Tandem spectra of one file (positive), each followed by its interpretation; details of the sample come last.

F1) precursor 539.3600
59.0497 40 C3H7O+
67.0547 46 C5H7+
81.0702 71 C6H9+
93.0701 79 C7H9+
95.0857 82 C7H11+
97.1014 41 C7H13+
99.0807 40 C6H11O+
107.0857 79 C8H11+
109.0650 43 C7H9O+
109.1014 82 C8H13+
119.0858 51 C9H11+
121.1015 52
123.0806 47
125.0964 100
127.1120 66 C8H15O+
133.1013 53
143.1069 45 C8H15O2+
145.1015 44 C11H13+
149.0965 46
151.1120 48 C10H15O+
163.1119 41 C11H15O+
521.4356 45
Result: Tentative composition C30H51O8+. Estimated probability 0.88. tR 4.1 min.

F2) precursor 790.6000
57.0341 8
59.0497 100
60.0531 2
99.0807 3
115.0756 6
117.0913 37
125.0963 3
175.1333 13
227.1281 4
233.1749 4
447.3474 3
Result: By mass alone: 59.0497 C3H7O+, 57.0341 C3H5O+. tR 4.1 min.

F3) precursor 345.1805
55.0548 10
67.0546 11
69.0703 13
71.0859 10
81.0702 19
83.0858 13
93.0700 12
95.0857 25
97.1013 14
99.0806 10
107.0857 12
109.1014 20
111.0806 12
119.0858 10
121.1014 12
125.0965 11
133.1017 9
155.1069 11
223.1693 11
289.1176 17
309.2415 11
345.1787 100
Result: Neutral losses: C4H8 to 289.1176. By mass alone: 119.0858 C9H11+, 109.1014 C8H13+, 107.0857 C8H11+, 97.1013 C7H13+, 95.0857 C7H11+, 93.0700 C7H9+, 83.0858 C6H11+, 81.0702 C6H9+, 71.0859 C5H11+, 69.0703 C5H9+, 67.0546 C5H7+, 55.0548 C4H7+. Candidate ion formulas, none certain: C19H25N2O4+, score 0.20. tR 4.1 min.

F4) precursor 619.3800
57.0704 35 C4H9+
67.0546 40 C5H7+
81.0702 52 C6H9+
89.0599 54
93.0701 66 C7H9+
95.0493 37 C6H7O+
95.0857 71 C7H11+
97.1014 51 C7H13+
99.0443 33 C5H7O2+
99.0804 38 C6H11O+
107.0856 71 C8H11+
109.0651 43 C7H9O+
109.1013 65 C8H13+
111.0809 35 C7H11O+
121.1014 47
123.0805 36
125.0963 100
133.1010 39
145.1013 36 C11H13+
151.1120 34 C10H15O+
189.1123 50 C9H17O4+
227.1282 76 C12H19O4+
Result: Tentative composition C33H56NaO9+. This spectrum alone may not be enough to confirm it. Estimated probability 0.51. tR 4.0 min.

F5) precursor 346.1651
67.0546 2
69.0703 4
81.0702 4
83.0858 4
93.0700 2
95.0856 4
97.1013 3
105.0336 6 C7H5O+
107.0858 3
109.1014 3
119.0493 24 C8H7O+
121.1014 3
135.1169 2
147.1169 2
149.0601 75 C9H9O2+
150.0634 7
163.0757 100 C10H11O2+
164.0790 11
Result: Tentatively 2-(2-benzoyloxyethoxy)ethyl 4-methylbenzoate, Cc1ccc(C(=O)OCCOCCOC(=O)c2ccccc2)cc1 or a related isomer (C19H20O5, [M+NH4]+). Class: Benzene and substituted derivatives. Estimated probability 0.50. tR 4.0 min.
Chance of each structure for C19H20O5 [M+NH4]+: 0.39 2-(2-benzoyloxyethoxy)ethyl 4-methylbenzoate, Cc1ccc(C(=O)OCCOCCOC(=O)c2ccccc2)cc1 | 0.04 Cc1cccc(C(=O)OCCOCCOC(=O)c2ccccc2)c1 (in silico) | 0.57 other

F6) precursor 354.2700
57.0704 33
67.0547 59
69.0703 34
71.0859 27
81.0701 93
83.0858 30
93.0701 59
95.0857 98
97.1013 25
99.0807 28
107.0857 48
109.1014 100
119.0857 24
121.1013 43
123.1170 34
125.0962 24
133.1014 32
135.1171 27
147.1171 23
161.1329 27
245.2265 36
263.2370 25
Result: Tentative composition C21H37O4+. The selected precursor is its M+1 isotope peak. Estimated probability 0.76. tR 4.0 min.

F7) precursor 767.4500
79.0546 36 C6H7+
81.0701 52 C6H9+
89.0599 56 C4H9O2+
93.0700 67 C7H9+
95.0494 44 C6H7O+
95.0856 70 C7H11+
97.1012 43 C7H13+
107.0856 64 C8H11+
109.0649 36 C7H9O+
109.1015 53 C8H13+
111.0805 36 C7H11O+
119.0856 38 C9H11+
121.1015 63
123.0806 50
125.0963 100
133.0863 36
133.1013 40
147.1167 43 C11H15+
149.0969 52
151.1123 39 C10H15O+
163.1122 38 C11H15O+
227.1275 44
Result: Tentative composition C39H68NaO13+. This ion alone may not settle the call. Estimated probability 0.65. tR 4.0 min.

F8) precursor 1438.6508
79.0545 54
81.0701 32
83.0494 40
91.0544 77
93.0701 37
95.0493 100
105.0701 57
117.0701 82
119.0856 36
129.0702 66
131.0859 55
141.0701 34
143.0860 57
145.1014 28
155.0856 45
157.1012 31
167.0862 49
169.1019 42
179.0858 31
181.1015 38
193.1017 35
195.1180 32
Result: By mass alone: 169.1019 C13H13+, 145.1014 C11H13+, 143.0860 C11H11+, 141.0701 C11H9+, 131.0859 C10H11+, 129.0702 C10H9+, 117.0701 C9H9+, 105.0701 C8H9+, 93.0701 C7H9+, 91.0544 C7H7+, 81.0701 C6H9+, 79.0545 C6H7+. tR 4.1 min.

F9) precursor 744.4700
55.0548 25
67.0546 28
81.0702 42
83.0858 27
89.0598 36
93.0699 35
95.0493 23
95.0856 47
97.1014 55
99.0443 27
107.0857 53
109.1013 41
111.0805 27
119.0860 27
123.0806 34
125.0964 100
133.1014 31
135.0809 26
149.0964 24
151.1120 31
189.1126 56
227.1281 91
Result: By mass alone: 119.0860 C9H11+, 109.1013 C8H13+, 107.0857 C8H11+, 97.1014 C7H13+, 89.0598 C4H9O2+, 83.0858 C6H11+, 81.0702 C6H9+, 67.0546 C5H7+, 55.0548 C4H7+. Candidate ion formulas, none certain: C42H66NO10+, score 0.10. tR 4.0 min.

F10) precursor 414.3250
67.0547 46 C5H7+
69.0703 57 C5H9+
81.0701 89 C6H9+
83.0858 50 C6H11+
93.0701 73 C7H9+
95.0858 100 C7H11+
97.0650 81 C6H9O+
97.1014 68 C7H13+
99.0443 49 C5H7O2+
99.0806 51 C6H11O+
107.0857 69 C8H11+
109.1014 83 C8H13+
115.0756 70 C6H11O2+
119.0857 50 C9H11+
121.1015 45
125.0964 99
127.1119 42 C8H15O+
133.1015 62
135.1170 44 C10H15+
151.1119 51 C10H15O+
189.1124 46 C9H17O4+
351.2543 42 C21H35O4+
Result: C23H44NO5+; most likely C23H40O5 as [M+NH4]+. No structure assigned. This scan alone may not settle the call. Estimated probability 0.72. tR 4.0 min.

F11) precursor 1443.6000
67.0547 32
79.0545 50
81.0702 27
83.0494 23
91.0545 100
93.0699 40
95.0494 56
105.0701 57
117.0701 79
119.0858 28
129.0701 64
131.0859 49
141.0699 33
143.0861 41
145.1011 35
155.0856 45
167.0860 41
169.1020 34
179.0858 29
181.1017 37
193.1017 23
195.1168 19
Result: By mass alone: 169.1020 C13H13+, 143.0861 C11H11+, 131.0859 C10H11+, 119.0858 C9H11+, 117.0701 C9H9+, 105.0701 C8H9+, 91.0545 C7H7+, 81.0702 C6H9+, 79.0545 C6H7+, 67.0547 C5H7+. tR 4.0 min.

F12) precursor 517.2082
67.0547 11 C5H7+
71.0859 9 C5H11+
81.0701 15 C6H9+
83.0858 10 C6H11+
93.0700 16 C7H9+
95.0493 10 C6H7O+
95.0856 18 C7H11+
97.1013 11 C7H13+
99.0806 11 C6H11O+
105.0337 17 C7H5O+
107.0857 15 C8H11+
109.1014 17 C8H13+
111.0806 10 C7H11O+
121.1013 10
125.0963 21
149.0600 100 C9H9O2+
155.1067 9 C9H15O2+
163.1121 9 C11H15O+
189.1124 12 C9H17O4+
193.0864 11 C11H13O3+
275.2004 15 C18H27O2+
293.2109 26
Result: Tentative composition C27H33O10+. Estimated probability 0.64. tR 4.0 min.
Chance of each structure for C27H32O10 [M+H]+: 0.11 O=C(CCCC(=O)OCCOCCOC(=O)c1ccccc1)OCCOCCOC(=O)c1ccccc1 (in silico) | 0.89 other

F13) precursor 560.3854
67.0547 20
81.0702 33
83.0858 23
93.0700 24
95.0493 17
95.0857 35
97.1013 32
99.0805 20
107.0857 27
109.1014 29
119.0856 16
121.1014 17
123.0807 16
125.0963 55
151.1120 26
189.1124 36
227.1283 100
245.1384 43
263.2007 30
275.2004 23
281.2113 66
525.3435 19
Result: By mass alone: 109.1014 C8H13+, 107.0857 C8H11+, 97.1013 C7H13+, 95.0857 C7H11+, 93.0700 C7H9+, 83.0858 C6H11+, 81.0702 C6H9+, 67.0547 C5H7+. tR 4.0 min.

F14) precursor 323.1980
109.0051 3
137.0001 100 C3H6O4P+
138.0034 3
155.0107 15 C3H8O5P+
193.0628 5 C7H14O4P+
211.0734 23 C7H16O5P+
267.1357 8 C11H24O5P+
Result: [M+H]+ of C15H31O5P, probably butyl 3-dibutoxyphosphorylpropanoate, CCCCOC(=O)CCP(=O)(OCCCC)OCCCC. Class: Organic phosphonic acids and derivatives. Estimated probability 0.73. tR 4.1 min.
Chance of each structure for C15H31O5P [M+H]+: 0.73 butyl 3-dibutoxyphosphorylpropanoate, CCCCOC(=O)CCP(=O)(OCCCC)OCCCC | 0.27 other

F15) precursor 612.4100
67.0546 42 C5H7+
81.0702 71 C6H9+
85.0651 41 C5H9O+
89.0599 52
93.0701 67 C7H9+
95.0492 39 C6H7O+
95.0857 74 C7H11+
99.0442 48 C5H7O2+
105.0701 41 C8H9+
107.0857 90 C8H11+
109.0650 53 C7H9O+
109.1015 68 C8H13+
119.0857 45 C9H11+
121.1014 58
123.0807 56
125.0964 100
133.1013 57
137.0964 39 C9H13O+
147.1174 43 C11H15+
149.0967 39
151.1122 43 C10H15O+
163.1121 50 C11H15O+
Result: C33H58NO9+; most likely C33H54O9 as [M+NH4]+. No structure assigned. Estimated probability 0.76. tR 4.1 min.

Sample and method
Organism: Homo sapiens
Instrument: Q Exactive
Method: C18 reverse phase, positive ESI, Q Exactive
Material: arm skin swab
Extract: ethanol-water (9:1)
Time: day 7
Tags: SEED, untargeted metabolomics, fecal
